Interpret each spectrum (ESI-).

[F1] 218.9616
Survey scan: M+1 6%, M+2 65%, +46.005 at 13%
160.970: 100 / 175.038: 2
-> Ion formula probably C8H5Cl2O3-. Much of the strong signal is not assigned to this ion. It comes off at 3.2 min. CE 35.

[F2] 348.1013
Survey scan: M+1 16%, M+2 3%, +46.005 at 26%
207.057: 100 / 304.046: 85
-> Tentatively Ampicillin, CC1(C)SC2C(NC(=O)C(N)c3ccccc3)C(=O)N2C1C(=O)O or a related isomer (C16H19N3O4S, [M-H]-). A better scan would help confirm this. It comes off at 3.2 min. CE 35.
Peak assignments: 207.057 = C13H7N2O-
Ranked candidates for C16H19N3O4S [M-H]-: Ampicillin, CC1(C)SC2C(NC(=O)C(N)c3ccccc3)C(=O)N2C1C(=O)O: 0.68; Penicillin T, CC1(C)SC2C(NC(=O)Cc3ccc(N)cc3)C(=O)N2C1C(=O)O: 0.03; not listed: 0.29

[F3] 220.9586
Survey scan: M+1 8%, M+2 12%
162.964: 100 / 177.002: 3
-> Ion formula probably C8H5Cl2O3-. What was isolated is the M+2 isotope of that ion. It comes off at 3.1 min. CE 35.

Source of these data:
Listed for the study as a whole: Jatropha curcas, blank sample
Mass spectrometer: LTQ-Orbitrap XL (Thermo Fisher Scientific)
Run details: dev stage: stage 2; isolate: KDRI2022_SE15_JC0002; organism: Jatropha curcas
Study: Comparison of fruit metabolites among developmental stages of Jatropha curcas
